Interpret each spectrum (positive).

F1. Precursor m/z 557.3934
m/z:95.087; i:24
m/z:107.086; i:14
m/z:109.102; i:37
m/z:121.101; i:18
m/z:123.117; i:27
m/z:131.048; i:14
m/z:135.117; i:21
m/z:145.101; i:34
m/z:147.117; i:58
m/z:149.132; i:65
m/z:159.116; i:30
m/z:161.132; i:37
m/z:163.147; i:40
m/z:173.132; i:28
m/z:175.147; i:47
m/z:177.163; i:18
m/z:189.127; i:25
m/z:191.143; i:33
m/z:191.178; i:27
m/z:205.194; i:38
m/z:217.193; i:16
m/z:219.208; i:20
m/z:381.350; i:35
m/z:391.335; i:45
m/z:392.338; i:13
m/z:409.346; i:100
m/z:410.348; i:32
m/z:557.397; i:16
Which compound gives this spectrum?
Low-mass fragments fit 109.102 C8H13+, 107.086 C8H11+, 95.087 C7H11+. Ranked ion formulas (unconfirmed): C33H53N2O5+ (100% of fragment height). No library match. RT = 15.9 min

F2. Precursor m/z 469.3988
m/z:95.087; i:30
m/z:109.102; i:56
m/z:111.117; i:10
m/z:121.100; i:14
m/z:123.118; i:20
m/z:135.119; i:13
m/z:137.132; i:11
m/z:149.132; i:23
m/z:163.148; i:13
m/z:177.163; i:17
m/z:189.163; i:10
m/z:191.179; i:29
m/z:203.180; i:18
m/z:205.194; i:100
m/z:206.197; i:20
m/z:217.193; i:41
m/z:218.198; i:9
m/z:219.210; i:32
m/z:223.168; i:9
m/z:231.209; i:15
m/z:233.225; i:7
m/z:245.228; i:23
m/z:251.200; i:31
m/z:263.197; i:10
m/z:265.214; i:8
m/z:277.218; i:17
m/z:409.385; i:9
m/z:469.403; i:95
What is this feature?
Low-mass fragments fit 111.117 C8H15+, 109.102 C8H13+, 95.087 C7H11+. Ranked ion formulas (unconfirmed): C32H53O2+ (92% of fragment height). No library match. RT = 15.9 min

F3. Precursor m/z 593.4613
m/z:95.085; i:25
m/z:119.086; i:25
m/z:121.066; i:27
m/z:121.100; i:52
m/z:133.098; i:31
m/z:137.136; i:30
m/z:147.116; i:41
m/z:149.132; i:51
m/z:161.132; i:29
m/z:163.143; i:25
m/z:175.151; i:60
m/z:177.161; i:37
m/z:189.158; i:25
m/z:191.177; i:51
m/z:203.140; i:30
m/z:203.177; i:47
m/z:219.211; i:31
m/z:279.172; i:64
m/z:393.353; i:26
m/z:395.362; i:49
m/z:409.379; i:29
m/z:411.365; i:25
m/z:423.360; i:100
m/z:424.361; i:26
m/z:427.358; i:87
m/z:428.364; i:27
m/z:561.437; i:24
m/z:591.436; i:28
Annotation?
Mass differences fit CH4O to 561.437. No confident formula. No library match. RT = 15.9 min

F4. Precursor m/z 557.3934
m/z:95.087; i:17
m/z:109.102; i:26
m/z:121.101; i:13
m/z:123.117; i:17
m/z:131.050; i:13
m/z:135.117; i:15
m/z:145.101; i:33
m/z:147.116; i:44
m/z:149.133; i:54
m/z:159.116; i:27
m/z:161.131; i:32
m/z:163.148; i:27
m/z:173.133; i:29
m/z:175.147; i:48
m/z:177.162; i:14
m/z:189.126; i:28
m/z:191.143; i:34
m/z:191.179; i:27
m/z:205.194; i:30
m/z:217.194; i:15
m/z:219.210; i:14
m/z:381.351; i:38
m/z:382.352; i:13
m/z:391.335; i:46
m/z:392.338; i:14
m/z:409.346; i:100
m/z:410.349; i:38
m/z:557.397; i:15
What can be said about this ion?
Low-mass fragments fit 109.102 C8H13+, 95.087 C7H11+. Ranked ion formulas (unconfirmed): C31H58O6P+ (100% of fragment height); C33H53N2O5+ (100% of fragment height). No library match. RT = 15.9 min

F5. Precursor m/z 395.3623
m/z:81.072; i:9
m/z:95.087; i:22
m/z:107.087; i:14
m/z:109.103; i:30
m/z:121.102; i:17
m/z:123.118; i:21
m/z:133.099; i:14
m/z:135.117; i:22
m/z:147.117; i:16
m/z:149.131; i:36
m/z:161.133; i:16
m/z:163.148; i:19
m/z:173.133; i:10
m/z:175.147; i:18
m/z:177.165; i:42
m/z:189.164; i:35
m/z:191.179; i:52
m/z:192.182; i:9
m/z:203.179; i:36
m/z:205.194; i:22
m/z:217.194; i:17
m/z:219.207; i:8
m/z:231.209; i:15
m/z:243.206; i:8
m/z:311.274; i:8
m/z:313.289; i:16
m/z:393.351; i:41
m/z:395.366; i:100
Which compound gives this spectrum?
Ion formula probably C29H47+. May be an in-source fragment. RT = 15.9 min.
Fragment ions: 395.366 = C29H47+ precursor; 313.289 = C23H37+; 311.274 = C23H35+; 231.209 = C17H27+; 217.194 = C16H25+; 205.194 = C15H25+; 203.179 = C15H23+; 189.164 = C14H21+; 177.165 = C13H21+; 173.133 = C13H17+; 147.117 = C11H15+; 133.099 = C10H13+; 109.103 = C8H13+; 107.087 = C8H11+; 95.087 = C7H11+

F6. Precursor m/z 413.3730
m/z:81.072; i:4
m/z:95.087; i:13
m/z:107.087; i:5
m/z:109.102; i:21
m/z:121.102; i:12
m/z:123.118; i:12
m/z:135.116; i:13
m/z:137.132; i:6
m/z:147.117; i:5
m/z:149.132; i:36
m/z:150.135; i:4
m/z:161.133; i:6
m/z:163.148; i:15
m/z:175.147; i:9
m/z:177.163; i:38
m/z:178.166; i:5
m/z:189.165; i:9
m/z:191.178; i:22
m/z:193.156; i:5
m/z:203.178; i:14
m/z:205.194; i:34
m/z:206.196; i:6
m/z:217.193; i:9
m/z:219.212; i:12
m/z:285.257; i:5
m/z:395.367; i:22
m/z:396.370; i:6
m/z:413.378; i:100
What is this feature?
Ion C29H49O+, likely [M+H]+ of C29H48O; structure open. This scan alone may not settle the call. RT = 15.9 min.
Fragment ions: 413.378 = C29H49O+ precursor; 395.367 = C29H47+; 285.257 = C21H33+; 219.212 = C16H27+; 217.193 = C16H25+; 205.194 = C15H25+; 203.178 = C15H23+; 193.156 = C13H21O+; 189.165 = C14H21+; 177.163 = C13H21+; 147.117 = C11H15+; 137.132 = C10H17+; 109.102 = C8H13+; 107.087 = C8H11+; 95.087 = C7H11+

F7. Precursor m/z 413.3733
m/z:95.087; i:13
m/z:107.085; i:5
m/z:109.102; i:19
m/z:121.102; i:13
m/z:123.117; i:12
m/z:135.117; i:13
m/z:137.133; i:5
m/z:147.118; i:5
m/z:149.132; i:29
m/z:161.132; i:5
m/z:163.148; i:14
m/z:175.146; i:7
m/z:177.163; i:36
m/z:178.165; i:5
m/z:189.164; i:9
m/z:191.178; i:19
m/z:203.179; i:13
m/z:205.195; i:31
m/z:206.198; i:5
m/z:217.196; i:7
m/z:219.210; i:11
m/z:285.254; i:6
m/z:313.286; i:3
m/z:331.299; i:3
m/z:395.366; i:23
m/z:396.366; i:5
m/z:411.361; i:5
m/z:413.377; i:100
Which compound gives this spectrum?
Ion C29H49O+, likely [M+H]+ of C29H48O; structure open. This scan alone may not settle the call. RT = 15.9 min.
Fragment ions: 413.377 = C29H49O+ precursor; 395.366 = C29H47+; 331.299 = C23H39O+; 313.286 = C23H37+; 285.254 = C21H33+; 219.210 = C16H27+; 217.196 = C16H25+; 205.195 = C15H25+; 203.179 = C15H23+; 189.164 = C14H21+; 177.163 = C13H21+; 137.133 = C10H17+; 109.102 = C8H13+; 107.085 = C8H11+; 95.087 = C7H11+

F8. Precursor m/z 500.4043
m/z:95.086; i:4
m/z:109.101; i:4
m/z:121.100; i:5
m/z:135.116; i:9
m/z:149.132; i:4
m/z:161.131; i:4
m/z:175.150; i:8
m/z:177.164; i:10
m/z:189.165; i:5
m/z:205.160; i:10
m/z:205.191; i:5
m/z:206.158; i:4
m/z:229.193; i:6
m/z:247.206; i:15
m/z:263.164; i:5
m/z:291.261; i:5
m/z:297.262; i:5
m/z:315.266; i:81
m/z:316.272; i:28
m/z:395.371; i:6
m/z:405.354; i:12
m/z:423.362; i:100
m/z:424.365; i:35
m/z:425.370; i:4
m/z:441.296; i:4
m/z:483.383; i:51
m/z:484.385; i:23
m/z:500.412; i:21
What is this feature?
Ion C32H54NO3+, likely [M+NH4]+ of C32H50O3; structure open. This scan alone may not settle the call. RT = 15.9 min.
Fragment ions: 500.412 = C32H54NO3+ precursor; 483.383 = C32H51O3+; 423.362 = C30H47O+; 405.354 = C30H45+; 315.266 = C22H35O+; 263.164 = C16H23O3+; 247.206 = C17H27O+; 229.193 = C17H25+; 205.160 = C14H21O+; 189.165 = C14H21+; 177.164 = C13H21+; 95.086 = C7H11+

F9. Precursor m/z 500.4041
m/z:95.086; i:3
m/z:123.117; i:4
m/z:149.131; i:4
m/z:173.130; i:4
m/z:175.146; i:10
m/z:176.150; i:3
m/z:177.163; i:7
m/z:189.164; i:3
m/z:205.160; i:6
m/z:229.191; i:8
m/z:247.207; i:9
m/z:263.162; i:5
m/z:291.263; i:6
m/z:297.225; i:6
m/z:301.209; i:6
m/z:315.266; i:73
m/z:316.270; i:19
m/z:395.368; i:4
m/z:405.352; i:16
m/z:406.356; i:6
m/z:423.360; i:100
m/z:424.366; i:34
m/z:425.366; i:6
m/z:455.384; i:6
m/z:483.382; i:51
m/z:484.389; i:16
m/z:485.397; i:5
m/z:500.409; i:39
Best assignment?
Ion C32H54NO3+, likely [M+NH4]+ of C32H50O3; structure open. This scan alone may not settle the call. RT = 15.9 min.
Fragment ions: 500.409 = C32H54NO3+ precursor; 483.382 = C32H51O3+; 455.384 = C31H51O2+; 423.360 = C30H47O+; 405.352 = C30H45+; 395.368 = C29H47+; 315.266 = C22H35O+; 263.162 = C16H23O3+; 247.207 = C17H27O+; 205.160 = C14H21O+; 177.163 = C13H21+

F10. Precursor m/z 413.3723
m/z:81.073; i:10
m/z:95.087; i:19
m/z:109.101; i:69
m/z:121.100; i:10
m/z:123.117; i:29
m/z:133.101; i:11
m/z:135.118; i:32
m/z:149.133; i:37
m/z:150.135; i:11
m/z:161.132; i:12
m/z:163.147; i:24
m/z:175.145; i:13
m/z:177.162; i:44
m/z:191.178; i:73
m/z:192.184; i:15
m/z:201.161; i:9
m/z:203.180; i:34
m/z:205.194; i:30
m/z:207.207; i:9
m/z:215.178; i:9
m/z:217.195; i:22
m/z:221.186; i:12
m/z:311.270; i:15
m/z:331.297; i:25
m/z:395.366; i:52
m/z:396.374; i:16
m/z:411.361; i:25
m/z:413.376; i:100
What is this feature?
Ion formula probably C29H49O+. This scan alone may not settle the call. RT = 16.0 min.
Fragment ions: 413.376 = C29H49O+ precursor; 395.366 = C29H47+; 331.297 = C23H39O+; 311.270 = C23H35+; 217.195 = C16H25+; 215.178 = C16H23+; 205.194 = C15H25+; 203.180 = C15H23+; 177.162 = C13H21+; 133.101 = C10H13+; 109.101 = C8H13+; 95.087 = C7H11+

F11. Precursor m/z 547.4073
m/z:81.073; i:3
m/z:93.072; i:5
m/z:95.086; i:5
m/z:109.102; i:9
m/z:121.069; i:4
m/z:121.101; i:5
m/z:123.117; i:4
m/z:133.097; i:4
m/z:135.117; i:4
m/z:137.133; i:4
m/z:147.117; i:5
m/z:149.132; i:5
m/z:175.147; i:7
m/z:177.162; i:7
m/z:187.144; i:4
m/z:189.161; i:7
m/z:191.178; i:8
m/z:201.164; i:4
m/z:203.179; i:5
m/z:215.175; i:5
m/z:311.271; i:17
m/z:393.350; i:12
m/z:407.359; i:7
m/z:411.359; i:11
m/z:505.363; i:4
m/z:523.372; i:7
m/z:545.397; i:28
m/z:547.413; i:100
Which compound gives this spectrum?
Mass differences fit C3H6 to 505.363. Low-mass fragments fit 137.133 C10H17+, 109.102 C8H13+, 95.086 C7H11+. Ranked ion formulas (unconfirmed): C32H55N2O5+ (91% of fragment height). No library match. RT = 16.0 min

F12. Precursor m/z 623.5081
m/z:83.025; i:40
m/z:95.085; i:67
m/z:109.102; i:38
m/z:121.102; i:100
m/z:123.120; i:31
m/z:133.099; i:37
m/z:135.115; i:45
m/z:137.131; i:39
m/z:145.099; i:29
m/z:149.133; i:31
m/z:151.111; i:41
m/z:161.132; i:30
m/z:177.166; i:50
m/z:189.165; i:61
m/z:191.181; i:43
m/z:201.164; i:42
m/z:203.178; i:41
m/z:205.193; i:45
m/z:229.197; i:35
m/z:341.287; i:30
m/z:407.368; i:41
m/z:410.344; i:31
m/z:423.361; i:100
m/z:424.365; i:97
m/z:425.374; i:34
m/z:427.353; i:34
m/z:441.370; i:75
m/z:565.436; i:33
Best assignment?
Low-mass fragments fit 109.102 C8H13+, 83.025 C3H3N2O+. No confident formula. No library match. RT = 16.0 min

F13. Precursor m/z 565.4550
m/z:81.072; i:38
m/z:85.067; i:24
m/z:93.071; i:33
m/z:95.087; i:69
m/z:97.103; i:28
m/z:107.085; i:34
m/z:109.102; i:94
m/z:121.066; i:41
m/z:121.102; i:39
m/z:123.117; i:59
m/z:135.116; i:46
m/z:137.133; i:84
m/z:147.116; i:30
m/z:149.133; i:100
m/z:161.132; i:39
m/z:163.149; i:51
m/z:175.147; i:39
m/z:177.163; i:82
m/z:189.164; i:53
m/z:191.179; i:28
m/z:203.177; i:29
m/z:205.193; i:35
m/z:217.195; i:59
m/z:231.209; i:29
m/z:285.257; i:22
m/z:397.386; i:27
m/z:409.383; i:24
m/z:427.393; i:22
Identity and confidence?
Ion C38H61O3+, likely [M+H]+ of C38H60O3; structure open. This scan alone may not settle the call. RT = 16.0 min.
Fragment ions: 427.393 = C30H51O+; 409.383 = C30H49+; 397.386 = C29H49+; 285.257 = C21H33+; 231.209 = C17H27+; 217.195 = C16H25+; 205.193 = C15H25+; 203.177 = C15H23+; 189.164 = C14H21+; 177.163 = C13H21+; 147.116 = C11H15+; 137.133 = C10H17+; 121.066 = C8H9O+; 109.102 = C8H13+; 107.085 = C8H11+; 97.103 = C7H13+; 95.087 = C7H11+; 93.071 = C7H9+

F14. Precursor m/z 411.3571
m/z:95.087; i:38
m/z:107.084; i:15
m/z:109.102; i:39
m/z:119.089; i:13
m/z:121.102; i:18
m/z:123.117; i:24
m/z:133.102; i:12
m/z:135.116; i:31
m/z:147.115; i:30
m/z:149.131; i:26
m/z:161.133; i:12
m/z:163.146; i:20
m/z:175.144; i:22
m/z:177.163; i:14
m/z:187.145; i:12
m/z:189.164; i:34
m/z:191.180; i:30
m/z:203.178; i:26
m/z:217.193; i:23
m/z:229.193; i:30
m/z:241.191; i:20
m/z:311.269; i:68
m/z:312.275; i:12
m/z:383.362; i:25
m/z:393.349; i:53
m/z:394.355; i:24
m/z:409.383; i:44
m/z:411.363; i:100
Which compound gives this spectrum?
Ion formula probably C29H47O+. May be an in-source fragment. RT = 16.0 min.
Fragment ions: 411.363 = C29H47O+ precursor; 393.349 = C29H45+; 383.362 = C28H47+; 311.269 = C23H35+; 229.193 = C17H25+; 217.193 = C16H25+; 203.178 = C15H23+; 189.164 = C14H21+; 177.163 = C13H21+; 147.115 = C11H15+; 133.102 = C10H13+; 109.102 = C8H13+; 107.084 = C8H11+; 95.087 = C7H11+

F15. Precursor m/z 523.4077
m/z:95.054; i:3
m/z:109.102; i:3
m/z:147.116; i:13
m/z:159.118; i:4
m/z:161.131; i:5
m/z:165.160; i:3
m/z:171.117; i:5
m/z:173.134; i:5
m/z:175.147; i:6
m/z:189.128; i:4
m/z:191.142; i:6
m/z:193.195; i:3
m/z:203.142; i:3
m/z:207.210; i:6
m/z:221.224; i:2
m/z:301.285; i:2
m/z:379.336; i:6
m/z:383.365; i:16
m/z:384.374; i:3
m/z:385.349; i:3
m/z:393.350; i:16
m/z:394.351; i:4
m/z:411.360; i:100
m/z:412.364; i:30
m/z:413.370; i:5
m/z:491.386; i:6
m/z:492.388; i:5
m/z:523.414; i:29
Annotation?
Ranked ion formulas (unconfirmed): C30H55N2O5+ (97% of fragment height). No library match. RT = 16.0 min

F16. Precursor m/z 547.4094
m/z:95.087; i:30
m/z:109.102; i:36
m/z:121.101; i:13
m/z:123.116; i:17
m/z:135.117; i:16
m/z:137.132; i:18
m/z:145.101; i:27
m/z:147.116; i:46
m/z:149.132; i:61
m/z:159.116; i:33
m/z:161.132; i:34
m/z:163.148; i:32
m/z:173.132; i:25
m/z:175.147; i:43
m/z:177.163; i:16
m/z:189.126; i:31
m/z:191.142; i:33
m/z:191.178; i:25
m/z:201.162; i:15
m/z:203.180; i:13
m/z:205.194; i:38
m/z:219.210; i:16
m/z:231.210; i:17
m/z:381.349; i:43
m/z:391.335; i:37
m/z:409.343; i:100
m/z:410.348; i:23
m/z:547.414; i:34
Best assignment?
Low-mass fragments fit 109.102 C8H13+, 95.087 C7H11+. Ranked ion formulas (unconfirmed): C32H55N2O5+ (100% of fragment height). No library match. RT = 16.1 min

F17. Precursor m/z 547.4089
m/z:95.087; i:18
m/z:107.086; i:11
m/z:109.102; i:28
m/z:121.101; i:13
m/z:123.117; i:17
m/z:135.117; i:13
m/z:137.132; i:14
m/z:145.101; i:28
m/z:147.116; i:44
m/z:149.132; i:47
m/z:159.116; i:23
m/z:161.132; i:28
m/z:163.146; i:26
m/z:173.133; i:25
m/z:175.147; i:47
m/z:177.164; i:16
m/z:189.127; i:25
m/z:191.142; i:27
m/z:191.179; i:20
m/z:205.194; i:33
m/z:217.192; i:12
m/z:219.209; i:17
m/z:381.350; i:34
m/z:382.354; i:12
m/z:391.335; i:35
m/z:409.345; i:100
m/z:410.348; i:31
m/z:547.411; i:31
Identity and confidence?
Low-mass fragments fit 109.102 C8H13+, 107.086 C8H11+, 95.087 C7H11+. Ranked ion formulas (unconfirmed): C32H55N2O5+ (100% of fragment height). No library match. RT = 16.1 min

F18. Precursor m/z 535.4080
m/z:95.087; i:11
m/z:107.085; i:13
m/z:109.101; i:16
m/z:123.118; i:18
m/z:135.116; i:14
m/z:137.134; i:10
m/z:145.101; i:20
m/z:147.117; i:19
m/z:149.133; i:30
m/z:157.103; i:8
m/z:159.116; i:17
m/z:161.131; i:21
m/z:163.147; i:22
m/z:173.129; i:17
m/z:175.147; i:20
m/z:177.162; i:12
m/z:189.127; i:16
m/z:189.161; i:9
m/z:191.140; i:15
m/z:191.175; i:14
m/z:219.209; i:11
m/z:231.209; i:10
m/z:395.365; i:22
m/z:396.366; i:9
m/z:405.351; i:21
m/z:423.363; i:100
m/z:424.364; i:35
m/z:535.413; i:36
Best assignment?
Low-mass fragments fit 137.134 C10H17+, 95.087 C7H11+. Ranked ion formulas (unconfirmed): C31H55N2O5+ (100% of fragment height). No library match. RT = 16.1 min

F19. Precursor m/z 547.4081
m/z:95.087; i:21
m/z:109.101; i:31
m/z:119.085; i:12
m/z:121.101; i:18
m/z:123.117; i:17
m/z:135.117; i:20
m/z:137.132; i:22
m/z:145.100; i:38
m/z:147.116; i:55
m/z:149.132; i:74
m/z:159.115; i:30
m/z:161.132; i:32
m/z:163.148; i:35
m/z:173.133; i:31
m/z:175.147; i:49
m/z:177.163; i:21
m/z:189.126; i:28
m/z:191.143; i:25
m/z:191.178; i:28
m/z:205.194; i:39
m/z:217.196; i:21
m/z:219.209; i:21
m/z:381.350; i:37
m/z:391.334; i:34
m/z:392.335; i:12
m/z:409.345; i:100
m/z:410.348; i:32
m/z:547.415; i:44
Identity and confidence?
Low-mass fragments fit 95.087 C7H11+. Ranked ion formulas (unconfirmed): C32H55N2O5+ (100% of fragment height). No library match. RT = 16.1 min

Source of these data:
Source given for the study: eudicotyledons
Acquired on: Maxis II q-TOF
Study design: Untargeted LC-MS/MS profiling of various Euphorbia species and plant parts (stems, trunks, pools) with QC and solvent blank runs. The design compares species, with no intervention.
Preparation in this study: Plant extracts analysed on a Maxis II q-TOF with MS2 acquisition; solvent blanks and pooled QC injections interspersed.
Project: Various plant parts
Tags: Euphorbia, LC-MS
